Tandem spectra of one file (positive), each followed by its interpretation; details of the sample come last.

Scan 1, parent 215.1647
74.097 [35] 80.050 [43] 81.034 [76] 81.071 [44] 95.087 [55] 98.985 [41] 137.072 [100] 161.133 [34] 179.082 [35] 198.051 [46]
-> Mass differences fit 3 H2O to 161.133. Low-mass fragments fit 95.087 C7H11+, 81.071 C6H9+. RT = 899 s

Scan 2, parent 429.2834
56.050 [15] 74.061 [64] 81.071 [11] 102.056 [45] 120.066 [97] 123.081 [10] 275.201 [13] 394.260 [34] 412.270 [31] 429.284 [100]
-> Low-mass fragments fit 123.081 C8H11O+, 120.066 C4H10NO3+, 102.056 C4H8NO2+, 81.071 C6H9+, 74.061 C3H8NO+. RT = 901 s

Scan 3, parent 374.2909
81.070 [38] [C6H9+] 93.071 [34] [C7H9+] 95.086 [38] [C7H11+] 137.060 [34] [C8H9O2+] 167.071 [91] [C9H11O3+] 275.201 [53] [C18H27O2+] 293.212 [85] 294.216 [34] 311.223 [100] [C18H31O4+] 374.291 [51] [precursor]
-> Tentative composition C20H40NO5+. RT = 901 s

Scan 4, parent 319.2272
81.071 [49] [C6H9+] 95.086 [33] [C7H11+] 107.086 [26] [C8H11+] 109.102 [23] [C8H13+] 119.086 [19] [C9H11+] 121.102 [24] [C9H13+] 219.175 [21] [C15H23O+] 279.158 [100] 301.218 [30] [C20H29O2+] 319.228 [21] [precursor]
-> Ion formula C20H31O3+; adduct and structure open. RT = 902 s

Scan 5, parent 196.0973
81.070 [28] [C6H9+] 95.086 [33] [C7H11+] 122.060 [30] 126.055 [27] 137.071 [43] 151.087 [28] 178.086 [27] 179.082 [42] 179.120 [39] 196.097 [100] [precursor]
-> Ion formula C10H14NO3+; adduct and structure open. Another ion of the same compound would help confirm this. RT = 902 s

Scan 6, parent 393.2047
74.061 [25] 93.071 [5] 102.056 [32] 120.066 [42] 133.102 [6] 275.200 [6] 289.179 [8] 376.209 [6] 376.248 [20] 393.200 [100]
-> Low-mass fragments fit 133.102 C10H13+, 120.066 C4H10NO3+, 102.056 C4H8NO2+, 93.071 C7H9+, 74.061 C3H8NO+. RT = 902 s

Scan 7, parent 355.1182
73.029 [57] [C3H5O2+] 89.060 [21] [C4H9O2+] 201.055 [24] [C12H9O3+] 252.078 [18] 283.176 [19] 295.096 [17] 323.093 [48] [C19H15O5+] 324.095 [10] 338.270 [33] 355.118 [100] [precursor]
-> Tentative composition C20H19O6+. RT = 903 s

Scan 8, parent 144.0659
62.930 [12] 70.066 [12] [C4H8N+] 84.045 [12] [C4H6NO+] 85.029 [11] [C4H5O2+] 96.045 [10] [C5H6NO+] 98.061 [43] [C5H8NO+] 98.097 [21] 121.967 [48] 126.056 [23] [C6H8NO2+] 144.066 [100] [precursor]
-> Ion formula C6H10NO3+; adduct and structure open. RT = 903 s

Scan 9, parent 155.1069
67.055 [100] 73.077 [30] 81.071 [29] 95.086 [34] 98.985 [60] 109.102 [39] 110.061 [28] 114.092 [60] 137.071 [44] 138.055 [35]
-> Mass differences fit CH2O2 to 109.102, C2H4O2 to 95.086. Low-mass fragments fit 114.092 C6H12NO+, 110.061 C6H8NO+, 109.102 C8H13+, 95.086 C7H11+, 81.071 C6H9+. RT = 904 s

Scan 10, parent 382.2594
60.045 [63] [C2H6NO+] 67.055 [21] [C5H7+] 81.070 [20] [C6H9+] 90.055 [17] [C3H8NO2+] 93.070 [14] [C7H9+] 106.051 [78] [C3H8NO3+] 277.217 [28] [C18H29O2+] 364.249 [41] [C21H34NO4+] 365.250 [17] 382.260 [100] [precursor]
-> C21H36NO5+; most likely C21H35NO5 as [M+H]+. No structure assigned. Likely class: Carboxylic acids and derivatives. RT = 904 s

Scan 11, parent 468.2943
140.069 [1] 203.180 [1] 350.231 [4] [C18H33NNaO4+] 351.214 [5] 352.216 [1] 368.246 [1] 369.226 [29] [C18H34NaO6+] 370.229 [6] 374.297 [1] 468.296 [100] [precursor]
-> C23H43NNaO7+; most likely C23H43NO7 as [M+Na]+. No structure assigned. Another ion of the same compound would help confirm this. RT = 904 s

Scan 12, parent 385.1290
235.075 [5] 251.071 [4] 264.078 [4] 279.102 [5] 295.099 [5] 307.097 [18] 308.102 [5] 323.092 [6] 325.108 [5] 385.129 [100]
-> Ion formula C21H21O7+; adduct and structure open. RT = 904 s

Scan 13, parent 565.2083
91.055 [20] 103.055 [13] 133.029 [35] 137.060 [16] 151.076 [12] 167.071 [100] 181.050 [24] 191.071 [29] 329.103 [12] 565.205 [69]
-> Candidate ion formulas, none certain: C31H33O10+ (92% of fragment height). If right, neutral C31H32O10, [M+H]+. Under C31H33O10+: fragment formulas: 329.103 C18H17O6+, 191.071 C11H11O3+, 181.050 C9H9O4+, 167.071 C9H11O3+, 151.076 C9H11O2+, 137.060 C8H9O2+, 133.029 C8H5O2+, 103.055 C8H7+, 91.055 C7H7+. RT = 905 s

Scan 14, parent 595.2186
107.050 [14] [C7H7O+] 148.052 [10] [C9H8O2+•] 165.055 [14] [C9H9O3+] 167.071 [29] [C9H11O3+] 181.050 [77] [C9H9O4+] 235.097 [6] 385.130 [10] [C21H21O7+] 415.140 [8] 416.148 [100] [C22H24O8+•] 417.153 [28]
-> Tentative composition C32H35O11+. Another ion of the same compound would help confirm this. RT = 905 s

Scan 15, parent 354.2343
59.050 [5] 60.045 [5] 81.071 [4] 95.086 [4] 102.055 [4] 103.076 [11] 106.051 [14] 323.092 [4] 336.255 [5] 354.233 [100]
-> Low-mass fragments fit 106.051 C3H8NO3+, 103.076 C5H11O2+, 102.055 C4H8NO2+, 95.086 C7H11+, 81.071 C6H9+, 60.045 C2H6NO+, 59.050 C3H7O+. RT = 906 s

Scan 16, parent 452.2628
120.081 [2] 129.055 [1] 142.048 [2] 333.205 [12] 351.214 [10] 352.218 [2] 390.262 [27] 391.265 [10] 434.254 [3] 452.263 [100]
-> C22H39NNaO7+; most likely C22H39NO7 as [M+Na]+. No structure assigned. RT = 906 s

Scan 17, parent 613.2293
137.060 [40] [C8H9O2+] 167.071 [100] [C9H11O3+] 168.074 [10] 173.060 [27] [C11H9O2+] 181.050 [27] [C9H9O4+] 205.087 [9] [C12H13O3+] 387.146 [26] [C21H23O7+] 388.148 [5] 417.156 [53] [C22H25O8+] 418.161 [19]
-> Tentative composition C32H37O12+. RT = 908 s

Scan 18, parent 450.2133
121.065 [14] [C8H9O+] 138.055 [32] 151.039 [100] [C8H7O3+] 153.091 [13] [C9H13O2+] 178.063 [37] [C10H10O3+•] 181.087 [41] [C10H13O3+] 196.074 [15] [C10H12O4+•] 209.082 [54] [C11H13O4+] 405.155 [90] 406.160 [36]
-> Tentative composition C23H32NO8+. RT = 909 s

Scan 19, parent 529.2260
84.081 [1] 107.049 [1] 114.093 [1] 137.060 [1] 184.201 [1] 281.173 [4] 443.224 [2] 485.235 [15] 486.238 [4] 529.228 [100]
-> Ion formula C23H38NaO12+; adduct and structure open. Another ion of the same compound would help confirm this. RT = 909 s

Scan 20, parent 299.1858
81.071 [31] [C6H9+] 89.061 [92] [C4H9O2+] 91.055 [28] [C7H7+] 93.071 [29] [C7H9+] 95.086 [26] [C7H11+] 109.102 [26] [C8H13+] 130.939 [32] 133.086 [36] [C6H13O3+] 283.176 [100] 299.185 [39] [precursor]
-> Tentative composition C16H27O5+. RT = 909 s

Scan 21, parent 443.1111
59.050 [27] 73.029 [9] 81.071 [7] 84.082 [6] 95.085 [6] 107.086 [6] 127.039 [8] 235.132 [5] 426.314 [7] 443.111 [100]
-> Low-mass fragments fit 127.039 C6H7O3+, 107.086 C8H11+, 84.082 C5H10N+, 81.071 C6H9+, 73.029 C3H5O2+, 59.050 C3H7O+. RT = 910 s

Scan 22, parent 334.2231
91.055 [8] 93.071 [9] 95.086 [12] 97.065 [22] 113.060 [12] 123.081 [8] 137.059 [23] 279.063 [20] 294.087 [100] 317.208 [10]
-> Tentative composition C16H32NO6+. The call may need more than this one scan. Some main peaks are unassigned, so the spectrum may be mixed. RT = 910 s

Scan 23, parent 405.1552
121.065 [13] [C8H9O+] 151.039 [100] [C8H7O3+] 153.092 [17] [C9H13O2+] 178.063 [32] [C10H10O3+•] 181.087 [35] [C10H13O3+] 195.066 [16] [C10H11O4+] 196.073 [22] [C10H12O4+•] 209.081 [48] [C11H13O4+] 211.097 [10] [C11H15O4+] 405.156 [15] [precursor]
-> C21H25O8+; most likely C21H24O8 as [M+H]+. No structure assigned. RT = 910 s

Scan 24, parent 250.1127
69.071 [16] [C5H9+] 98.985 [24] 134.047 [10] [C5H4N5+] 173.072 [6] 182.050 [100] [C6H8N5S+] 183.053 [7] 194.050 [14] [C7H8N5S+] 215.082 [9] 233.093 [9] 250.113 [51] [precursor]
-> [M+H]+ of C11H15N5S; best candidate, uncertain: N-(3-methylbut-2-enyl)-2-methylsulfanyl-7H-purin-6-amine, CSc1nc(NCC=C(C)C)c2[nH]cnc2n1. RT = 911 s.
Structure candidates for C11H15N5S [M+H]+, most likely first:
  N-(3-methylbut-2-enyl)-2-methylsulfanyl-7H-purin-6-amine, CSc1nc(NCC=C(C)C)c2[nH]cnc2n1, p=58%
  other, p=42%

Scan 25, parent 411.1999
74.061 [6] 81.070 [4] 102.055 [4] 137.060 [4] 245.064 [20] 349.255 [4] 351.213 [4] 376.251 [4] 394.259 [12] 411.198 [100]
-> Low-mass fragments fit 102.055 C4H8NO2+, 81.070 C6H9+, 74.061 C3H8NO+. RT = 912 s

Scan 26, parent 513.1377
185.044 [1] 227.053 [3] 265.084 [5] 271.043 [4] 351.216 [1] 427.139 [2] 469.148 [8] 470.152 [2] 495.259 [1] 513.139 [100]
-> C24H26NaO11+; most likely C24H26O11 as [M+Na]+. No structure assigned. RT = 913 s

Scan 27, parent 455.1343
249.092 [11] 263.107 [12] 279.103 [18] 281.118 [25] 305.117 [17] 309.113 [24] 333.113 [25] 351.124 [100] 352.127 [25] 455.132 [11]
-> Tentative composition C24H23O9+. RT = 913 s

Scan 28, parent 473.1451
85.029 [12] [C4H5O2+] 239.108 [14] [C16H15O2+] 255.102 [11] 263.108 [13] [C18H15O2+] 267.102 [100] [C17H15O3+] 268.106 [19] 281.118 [13] 309.113 [53] 333.114 [20] [C21H17O4+] 351.124 [32] [C21H19O5+]
-> C24H25O10+; most likely C24H24O10 as [M+H]+. No structure assigned. RT = 914 s

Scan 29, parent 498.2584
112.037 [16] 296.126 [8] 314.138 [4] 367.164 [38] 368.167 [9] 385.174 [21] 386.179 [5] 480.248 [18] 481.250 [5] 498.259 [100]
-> C25H37N3NaO6+; most likely C25H37N3O6 as [M+Na]+. No structure assigned. RT = 914 s

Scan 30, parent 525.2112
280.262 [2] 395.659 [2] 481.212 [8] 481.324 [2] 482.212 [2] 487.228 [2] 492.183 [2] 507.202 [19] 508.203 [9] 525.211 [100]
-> Tentative composition C27H34NaO9+. A better scan would help confirm this. RT = 914 s

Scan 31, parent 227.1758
83.086 [9] [C6H11+] 96.045 [8] [C5H6NO+] 96.081 [13] [C6H10N+] 100.113 [100] [C6H14N+] 114.092 [11] [C6H12NO+] 167.070 [12] 191.082 [7] 209.093 [7] 209.167 [22] 227.176 [84] [precursor]
-> Tentative composition C12H23N2O2+. RT = 915 s

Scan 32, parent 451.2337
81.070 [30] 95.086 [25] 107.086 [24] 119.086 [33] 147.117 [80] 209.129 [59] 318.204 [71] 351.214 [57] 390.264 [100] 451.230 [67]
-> Low-mass fragments fit 107.086 C8H11+, 95.086 C7H11+, 81.070 C6H9+. RT = 915 s

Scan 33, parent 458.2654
72.082 [6] [C4H10N+] 86.097 [9] [C5H12N+] 129.071 [13] [C10H9+] 132.102 [4] [C6H14NO2+] 157.065 [100] [C11H9O+] 158.069 [13] 203.140 [5] [C9H19N2O3+] 228.139 [16] [C15H18NO+] 256.134 [41] [C16H18NO2+] 257.137 [9]
-> C25H36N3O5+; most likely C25H35N3O5 as [M+H]+. No structure assigned. RT = 916 s

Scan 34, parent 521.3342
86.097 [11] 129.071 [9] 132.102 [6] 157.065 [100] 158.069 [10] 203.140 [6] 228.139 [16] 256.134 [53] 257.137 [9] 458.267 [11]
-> Candidate ion formulas, none certain: C27H45N4O6+ (79% of fragment height). Low-mass fragments fit 157.065 C11H9O+, 132.102 C6H14NO2+, 129.071 C10H9+, 86.097 C5H12N+. RT = 916 s

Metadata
Organism or sample type: Cyrtopodium glutiniferum
Mass spectrometer: Q Exactive Plus
Preparation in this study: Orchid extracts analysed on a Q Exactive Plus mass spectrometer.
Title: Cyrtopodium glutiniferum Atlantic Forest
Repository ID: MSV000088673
